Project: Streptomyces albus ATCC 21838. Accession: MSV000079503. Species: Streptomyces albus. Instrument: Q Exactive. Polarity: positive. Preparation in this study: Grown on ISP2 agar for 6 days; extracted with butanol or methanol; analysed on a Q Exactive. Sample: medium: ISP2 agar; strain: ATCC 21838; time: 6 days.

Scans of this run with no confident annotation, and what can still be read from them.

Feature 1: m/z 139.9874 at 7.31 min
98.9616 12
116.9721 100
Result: Likely inorganic or metal-containing ion. Estimated probability 0.80.

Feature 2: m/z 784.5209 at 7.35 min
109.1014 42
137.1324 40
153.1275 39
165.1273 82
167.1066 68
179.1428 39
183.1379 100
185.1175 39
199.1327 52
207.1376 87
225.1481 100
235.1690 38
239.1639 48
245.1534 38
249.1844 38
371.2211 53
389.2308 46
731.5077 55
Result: Best ion formula, uncertain: C42H74NO12+. Estimated probability 0.56.
Peaks:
371.2211 = C23H31O4+
249.1844 = C16H25O2+
245.1534 = C16H21O2+
239.1639 = C14H23O3+
235.1690 = C15H23O2+
225.1481 = C13H21O3+
207.1376 = C13H19O2+
199.1327 = C11H19O3+
185.1175 = C10H17O3+
183.1379 = C11H19O2+
179.1428 = C12H19O+
167.1066 = C10H15O2+
165.1273 = C11H17O+
153.1275 = C10H17O+
137.1324 = C10H17+
109.1014 = C8H13+

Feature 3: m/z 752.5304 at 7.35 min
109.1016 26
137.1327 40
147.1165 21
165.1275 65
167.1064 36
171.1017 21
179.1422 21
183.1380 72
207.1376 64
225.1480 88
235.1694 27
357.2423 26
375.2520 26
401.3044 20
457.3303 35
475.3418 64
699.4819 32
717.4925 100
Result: [M+NH4]+ of C42H70O10; a weak lead is 17-Epi-deoxy(O-8)-salinomycin, CCC(C(=O)O)C1CCC(C)C(C(C)C(O)C(C)C(=O)C(CC)C2OC3(C=CCC4(CCC(C)(C5CCC(O)(CC)C(C)O5)O4)O3)C(C)CC2C)O1 or something close to it. Estimated probability 0.52.
Peaks:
717.4925 = C42H69O9+
699.4819 = C42H67O8+
475.3418 = C29H47O5+
457.3303 = C29H45O4+
401.3044 = C26H41O3+
357.2423 = C23H33O3+
235.1694 = C15H23O2+
207.1376 = C13H19O2+
183.1380 = C11H19O2+
171.1017 = C9H15O3+
167.1064 = C10H15O2+
165.1275 = C11H17O+
147.1165 = C11H15+
137.1327 = C10H17+
109.1016 = C8H13+
Ranked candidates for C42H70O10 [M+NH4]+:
17-Epi-deoxy(O-8)-salinomycin, CCC(C(=O)O)C1CCC(C)C(C(C)C(O)C(C)C(=O)C(CC)C2OC3(C=CCC4(CCC(C)(C5CCC(O)(CC)C(C)O5)O4)O3)C(C)CC2C)O1, p=41%
CCC1CCC(C2(C)CCC3(O2)OC2(CCC3=O)OC(C(CC)C(=O)C(C)C(O)C(C)C3OC(C(CC)C(=O)O)CCC3C)C(C)CC2C)OC1C, p=10%
CCC(C=O)C1CCC(C)C(C(C)C(O)C(C)C(=O)C(CC)C2OC3(C=CC(O)C4(CCC(C)(C5CCC(O)(CC)C(C)O5)O4)O3)C(C)CC2C)O1, p=5%
CCC(CC(C)C(O)C(C)C1OC(C(CC)C(=O)O)CCC1C)C1OC2(C=CC(=O)C3(CCC(C)(C4CCC(O)(CC)C(C)O4)O3)O2)C(C)CC1C, p=4%
other, p=40%

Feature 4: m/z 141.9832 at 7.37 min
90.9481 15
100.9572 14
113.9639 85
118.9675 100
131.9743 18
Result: Likely inorganic or metal-containing ion. Estimated probability 0.80.

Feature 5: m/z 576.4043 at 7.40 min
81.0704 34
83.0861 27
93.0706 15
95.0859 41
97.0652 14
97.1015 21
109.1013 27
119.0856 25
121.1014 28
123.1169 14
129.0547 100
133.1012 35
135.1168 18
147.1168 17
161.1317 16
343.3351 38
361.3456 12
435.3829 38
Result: Small ions: 147.1168 C11H15+, 135.1168 C10H15+, 133.1012 C10H13+, 129.0547 C6H9O3+, 123.1169 C9H15+, 121.1014 C9H13+, 119.0856 C9H11+, 109.1013 C8H13+, 97.1015 C7H13+, 97.0652 C6H9O+, 95.0859 C7H11+, 93.0706 C7H9+, 83.0861 C6H11+, 81.0704 C6H9+. No confident formula. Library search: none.

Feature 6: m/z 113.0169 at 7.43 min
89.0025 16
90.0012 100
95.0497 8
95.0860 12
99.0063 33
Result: No confident formula. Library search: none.

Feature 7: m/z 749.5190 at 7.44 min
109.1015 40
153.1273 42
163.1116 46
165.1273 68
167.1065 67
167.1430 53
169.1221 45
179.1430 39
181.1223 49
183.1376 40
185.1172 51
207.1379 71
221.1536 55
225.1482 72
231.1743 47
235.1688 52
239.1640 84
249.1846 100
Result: [M+H]+ of C43H72O10; a weak lead is CCC(C(C)=O)C1CCC(C)C(C(C)C(O)C(C)C(=O)C(CC)C2OC3(C=CC(O)C4(CCC(C)(C5CCC(O)(CC)C(C)O5)O4)O3)C(C)CC2C)O1 or something close to it. Estimated probability 0.50.
Peaks:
249.1846 = C16H25O2+
239.1640 = C14H23O3+
235.1688 = C15H23O2+
231.1743 = C16H23O+
225.1482 = C13H21O3+
221.1536 = C14H21O2+
207.1379 = C13H19O2+
185.1172 = C10H17O3+
183.1376 = C11H19O2+
181.1223 = C11H17O2+
179.1430 = C12H19O+
169.1221 = C10H17O2+
167.1430 = C11H19O+
167.1065 = C10H15O2+
165.1273 = C11H17O+
163.1116 = C11H15O+
153.1273 = C10H17O+
109.1015 = C8H13+
Ranked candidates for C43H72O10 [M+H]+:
CCC(C(=O)O)C1OC(C(C)C(O)C(C)C(=O)C(CC)C2OC3(C=CCC4(CCC(C)(C5CCC(O)(CC)C(C)O5)O4)O3)C(C)CC2C)C(C)CC1C, p=11%
CCC(C(C)=O)C1CCC(C)C(C(C)C(O)C(C)C(=O)C(CC)C2OC3(C=CC(O)C4(CCC(C)(C5CCC(O)(CC)C(C)O5)O4)O3)C(C)CC2C)O1, p=4%
other, p=85%

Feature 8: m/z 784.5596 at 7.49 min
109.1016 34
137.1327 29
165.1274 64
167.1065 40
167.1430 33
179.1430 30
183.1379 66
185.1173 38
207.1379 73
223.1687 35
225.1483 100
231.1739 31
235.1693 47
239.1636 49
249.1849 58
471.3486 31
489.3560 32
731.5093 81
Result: Small ions: 137.1327 C10H17+, 109.1016 C8H13+. No confident formula. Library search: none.

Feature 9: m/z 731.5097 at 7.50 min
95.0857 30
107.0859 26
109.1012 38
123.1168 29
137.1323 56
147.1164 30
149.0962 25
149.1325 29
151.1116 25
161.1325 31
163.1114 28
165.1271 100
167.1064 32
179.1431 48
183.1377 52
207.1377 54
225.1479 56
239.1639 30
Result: Best ion formula, uncertain: C43H71O9+. Estimated probability 0.83.
Peaks:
239.1639 = C14H23O3+
207.1377 = C13H19O2+
183.1377 = C11H19O2+
179.1431 = C12H19O+
167.1064 = C10H15O2+
165.1271 = C11H17O+
163.1114 = C11H15O+
161.1325 = C12H17+
151.1116 = C10H15O+
149.1325 = C11H17+
149.0962 = C10H13O+
147.1164 = C11H15+
137.1323 = C10H17+
123.1168 = C9H15+
109.1012 = C8H13+
107.0859 = C8H11+
95.0857 = C7H11+
Ranked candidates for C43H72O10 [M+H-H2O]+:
CCC(C(=O)O)C1OC(C(C)C(O)C(C)C(=O)C(CC)C2OC3(C=CCC4(CCC(C)(C5CCC(O)(CC)C(C)O5)O4)O3)C(C)CC2C)C(C)CC1C, p=24%
CCC(C(=O)O)C1CCC(C)C(C(C)C(O)C(C)C(=O)C(CC)C2OC3(C=CC(O)C4(CCC(C)(C5CCC(C)(CC)C(C)O5)O4)O3)C(C)CC2C)O1, p=5%
other, p=71%

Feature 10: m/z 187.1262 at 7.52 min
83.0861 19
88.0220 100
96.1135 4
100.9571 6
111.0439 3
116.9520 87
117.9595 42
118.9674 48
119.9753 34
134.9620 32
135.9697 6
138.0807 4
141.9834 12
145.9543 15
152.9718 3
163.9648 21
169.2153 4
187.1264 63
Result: Best ion formula, uncertain: C9H19N2S+. Some main peaks are unassigned, so the spectrum may be mixed.

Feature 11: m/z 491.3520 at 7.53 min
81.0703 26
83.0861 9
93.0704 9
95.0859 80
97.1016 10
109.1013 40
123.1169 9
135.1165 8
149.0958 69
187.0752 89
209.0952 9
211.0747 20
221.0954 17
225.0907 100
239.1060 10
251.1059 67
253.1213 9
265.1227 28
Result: Best ion formula, uncertain: C33H47O3+. Estimated probability 0.76.
Peaks:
265.1227 = C18H17O2+
225.0907 = C15H13O2+
187.0752 = C12H11O2+
149.0958 = C10H13O+
135.1165 = C10H15+
123.1169 = C9H15+
109.1013 = C8H13+
97.1016 = C7H13+
95.0859 = C7H11+
93.0704 = C7H9+
83.0861 = C6H11+
81.0703 = C6H9+

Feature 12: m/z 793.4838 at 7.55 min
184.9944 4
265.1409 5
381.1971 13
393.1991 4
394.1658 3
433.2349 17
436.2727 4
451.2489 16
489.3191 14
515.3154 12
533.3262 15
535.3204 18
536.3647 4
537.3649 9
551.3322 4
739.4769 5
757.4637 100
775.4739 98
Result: Ion C42H74KO11+, likely [M+K]+ of C42H74O11; structure open. This ion alone may not settle the call. Estimated probability 0.76.
Peaks:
775.4739 = C42H72KO10+
757.4637 = C42H70KO9+
739.4769 = C39H72KO10+
537.3649 = C27H53O10+
533.3262 = C29H50KO6+
515.3154 = C29H48KO5+
489.3191 = C24H50KO7+
433.2349 = C23H38KO5+
393.1991 = C27H30K+
381.1971 = C26H30K+

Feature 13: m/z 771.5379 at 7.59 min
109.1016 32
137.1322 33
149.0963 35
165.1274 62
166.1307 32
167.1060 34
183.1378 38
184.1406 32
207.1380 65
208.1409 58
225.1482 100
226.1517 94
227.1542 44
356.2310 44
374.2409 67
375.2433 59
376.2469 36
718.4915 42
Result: Small ions: 149.0963 C10H13O+, 137.1322 C10H17+, 109.1016 C8H13+. No confident formula. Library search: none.

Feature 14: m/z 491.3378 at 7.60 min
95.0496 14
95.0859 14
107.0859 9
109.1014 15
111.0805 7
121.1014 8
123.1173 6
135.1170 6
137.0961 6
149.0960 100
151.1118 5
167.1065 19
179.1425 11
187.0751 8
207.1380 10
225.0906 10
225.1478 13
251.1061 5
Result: Best ion formula, uncertain: C29H47O6+. This ion alone may not settle the call. Estimated probability 0.55.
Peaks:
251.1061 = C17H15O2+
225.0906 = C15H13O2+
207.1380 = C13H19O2+
187.0751 = C12H11O2+
179.1425 = C12H19O+
167.1065 = C10H15O2+
151.1118 = C10H15O+
149.0960 = C10H13O+
137.0961 = C9H13O+
135.1170 = C10H15+
123.1173 = C9H15+
121.1014 = C9H13+
111.0805 = C7H11O+
109.1014 = C8H13+
107.0859 = C8H11+
95.0859 = C7H11+
95.0496 = C6H7O+

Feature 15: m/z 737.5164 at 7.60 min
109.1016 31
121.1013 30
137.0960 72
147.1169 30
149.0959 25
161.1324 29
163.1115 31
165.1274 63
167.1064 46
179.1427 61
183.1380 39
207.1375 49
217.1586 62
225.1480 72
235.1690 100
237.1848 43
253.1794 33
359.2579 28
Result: Ion C42H73O10+, likely [M+H]+ of C42H72O10; structure open. Estimated probability 0.86.
Peaks:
359.2579 = C23H35O3+
253.1794 = C15H25O3+
237.1848 = C15H25O2+
235.1690 = C15H23O2+
217.1586 = C15H21O+
207.1375 = C13H19O2+
183.1380 = C11H19O2+
179.1427 = C12H19O+
167.1064 = C10H15O2+
165.1274 = C11H17O+
163.1115 = C11H15O+
161.1324 = C12H17+
149.0959 = C10H13O+
147.1169 = C11H15+
137.0960 = C9H13O+
121.1013 = C9H13+
109.1016 = C8H13+
Ranked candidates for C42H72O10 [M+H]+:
CCC(C(=O)O)C1CCC(C)C(C(C)C(O)C(C)C(=O)C(CC)C2OC3(CCCC4(CCC(C)(C5CCC(O)(CC)C(C)O5)O4)O3)C(C)CC2C)O1, p=15%
CCC(C=O)C1CCC(C)C(C(C)C(O)C(C)C(=O)C(CC)C2OC3(CCC(O)C4(CCC(C)(C5CCC(O)(CC)C(C)O5)O4)O3)C(C)CC2C)O1, p=10%
CCCCCC(OC(C)O)C1(C)CCC2(CC=CC3(OC(C(CC)C(=O)C(C)C(O)C(C)C4OC(C(CC)C(=O)O)CCC4C)C(C)CC3C)O2)O1, p=5%
CCC(C(=O)O)C1CCC(C)C(C(C)C(O)C(C)C(=O)C(CC)C2OC3(C=CCC4(CCC(C)(CCCC(O)(CC)C(C)O)O4)O3)C(C)CC2C)O1, p=5%
other, p=65%

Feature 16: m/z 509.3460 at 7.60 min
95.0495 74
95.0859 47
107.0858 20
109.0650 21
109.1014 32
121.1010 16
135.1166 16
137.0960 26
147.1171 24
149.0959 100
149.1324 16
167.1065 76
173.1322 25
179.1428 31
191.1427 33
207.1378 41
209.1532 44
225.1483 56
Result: Best ion formula, uncertain: C29H49O7+. Estimated probability 0.80.
Peaks:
225.1483 = C13H21O3+
209.1532 = C13H21O2+
207.1378 = C13H19O2+
191.1427 = C13H19O+
179.1428 = C12H19O+
173.1322 = C13H17+
167.1065 = C10H15O2+
149.1324 = C11H17+
149.0959 = C10H13O+
147.1171 = C11H15+
137.0960 = C9H13O+
135.1166 = C10H15+
121.1010 = C9H13+
109.1014 = C8H13+
109.0650 = C7H9O+
107.0858 = C8H11+
95.0859 = C7H11+
95.0495 = C6H7O+

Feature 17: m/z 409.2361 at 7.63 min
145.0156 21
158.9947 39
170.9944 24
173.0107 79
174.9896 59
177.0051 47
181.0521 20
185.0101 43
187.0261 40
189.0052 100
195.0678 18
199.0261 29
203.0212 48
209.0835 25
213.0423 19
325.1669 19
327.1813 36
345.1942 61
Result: Reads as calcium adduct ion (CaC18H38N2O4Na+). Estimated probability 0.69.

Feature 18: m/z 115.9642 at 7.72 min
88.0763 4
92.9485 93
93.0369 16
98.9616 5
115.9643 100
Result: Likely inorganic or metal-containing ion. Estimated probability 0.65.

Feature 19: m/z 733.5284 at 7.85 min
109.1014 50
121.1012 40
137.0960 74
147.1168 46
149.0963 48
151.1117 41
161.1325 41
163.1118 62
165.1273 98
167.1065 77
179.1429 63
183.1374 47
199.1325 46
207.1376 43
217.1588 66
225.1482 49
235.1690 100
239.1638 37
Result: Small ions: 161.1325 C12H17+, 149.0963 C10H13O+, 147.1168 C11H15+, 121.1012 C9H13+, 109.1014 C8H13+. No confident formula. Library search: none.

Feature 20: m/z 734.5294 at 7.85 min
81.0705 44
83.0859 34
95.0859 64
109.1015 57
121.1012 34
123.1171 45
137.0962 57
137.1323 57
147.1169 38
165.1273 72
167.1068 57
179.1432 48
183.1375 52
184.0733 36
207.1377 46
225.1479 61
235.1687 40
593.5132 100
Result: Best ion formula, uncertain: C39H77NO9P+. Estimated probability 0.53.
Peaks:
593.5132 = C37H69O5+
207.1377 = C13H19O2+
184.0733 = C5H15NO4P+
183.1375 = C11H19O2+
179.1432 = C12H19O+
167.1068 = C10H15O2+
165.1273 = C11H17O+
147.1169 = C11H15+
137.1323 = C10H17+
137.0962 = C9H13O+
123.1171 = C9H15+
121.1012 = C9H13+
109.1015 = C8H13+
95.0859 = C7H11+
83.0859 = C6H11+
81.0705 = C6H9+

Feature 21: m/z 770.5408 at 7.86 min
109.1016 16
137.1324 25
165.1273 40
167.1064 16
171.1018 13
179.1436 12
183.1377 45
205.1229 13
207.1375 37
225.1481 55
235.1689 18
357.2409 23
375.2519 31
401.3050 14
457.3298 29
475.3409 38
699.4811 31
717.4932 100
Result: [M+NH4]+ of C42H72O11; a weak lead is CCC(C(=O)O)C1CCC(C)C(C(C)C(O)C(C)C(=O)C(CC)C2OC3(CCC(O)C4(CCC(C)(C5CCC(O)(CC)C(C)O5)O4)O3)C(C)CC2C)O1 or something close to it. Estimated probability 0.51.
Peaks:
717.4932 = C42H69O9+
475.3409 = C29H47O5+
401.3050 = C26H41O3+
235.1689 = C15H23O2+
225.1481 = C13H21O3+
207.1375 = C13H19O2+
205.1229 = C13H17O2+
183.1377 = C11H19O2+
179.1436 = C12H19O+
171.1018 = C9H15O3+
167.1064 = C10H15O2+
165.1273 = C11H17O+
137.1324 = C10H17+
109.1016 = C8H13+
Ranked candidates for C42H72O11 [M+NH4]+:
CCC(C(=O)O)C1CCC(C)C(C(C)C(O)C(C)C(=O)C(CC)C2OC3(CCC(O)C4(CCC(C)(C5CCC(O)(CC)C(C)O5)O4)O3)C(C)CC2C)O1, p=41%
CCCCCC(OC(C)O)C1(C)CCC2(O1)OC1(CCC2=O)OC(C(CC)C(=O)C(C)C(O)C(C)C2OC(C(CC)C(=O)O)CCC2C)C(C)CC1C, p=7%
CCC(C(=O)O)C1CCCC(C(C)C(O)C(C)C(=O)C(CC)C2OC3(CCC(OC)C4(CCC(C)(C5CCC(O)(CC)C(C)O5)O4)O3)C(C)CC2C)O1, p=3%
other, p=49%

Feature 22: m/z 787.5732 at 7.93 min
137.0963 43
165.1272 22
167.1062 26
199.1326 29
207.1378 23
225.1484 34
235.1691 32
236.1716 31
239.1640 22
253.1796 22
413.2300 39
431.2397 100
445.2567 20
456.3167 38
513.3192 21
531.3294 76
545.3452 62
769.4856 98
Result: Small ions: 137.0963 C9H13O+. No confident formula. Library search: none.

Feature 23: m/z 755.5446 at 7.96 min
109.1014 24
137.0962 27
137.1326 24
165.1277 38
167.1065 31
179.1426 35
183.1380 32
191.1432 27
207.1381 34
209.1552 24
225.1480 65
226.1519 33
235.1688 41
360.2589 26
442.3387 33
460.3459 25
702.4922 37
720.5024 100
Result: Small ions: 165.1277 C11H17O+, 137.1326 C10H17+, 137.0962 C9H13O+, 109.1014 C8H13+. No confident formula. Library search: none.

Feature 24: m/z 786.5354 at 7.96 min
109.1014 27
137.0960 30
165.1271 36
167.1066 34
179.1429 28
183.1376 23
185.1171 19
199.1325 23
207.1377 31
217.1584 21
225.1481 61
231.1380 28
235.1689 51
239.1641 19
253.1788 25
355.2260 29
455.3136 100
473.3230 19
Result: Best ion formula, uncertain: C42H76NO12+. Estimated probability 0.55.
Peaks:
355.2260 = C23H31O3+
239.1641 = C14H23O3+
235.1689 = C15H23O2+
231.1380 = C15H19O2+
225.1481 = C13H21O3+
217.1584 = C15H21O+
207.1377 = C13H19O2+
199.1325 = C11H19O3+
185.1171 = C10H17O3+
183.1376 = C11H19O2+
179.1429 = C12H19O+
167.1066 = C10H15O2+
165.1271 = C11H17O+
137.0960 = C9H13O+
109.1014 = C8H13+

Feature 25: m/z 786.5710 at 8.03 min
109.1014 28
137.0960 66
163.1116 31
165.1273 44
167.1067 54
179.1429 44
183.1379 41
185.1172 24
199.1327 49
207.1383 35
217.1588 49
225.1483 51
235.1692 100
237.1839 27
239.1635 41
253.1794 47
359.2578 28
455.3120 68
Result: Small ions: 109.1014 C8H13+. No confident formula. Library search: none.
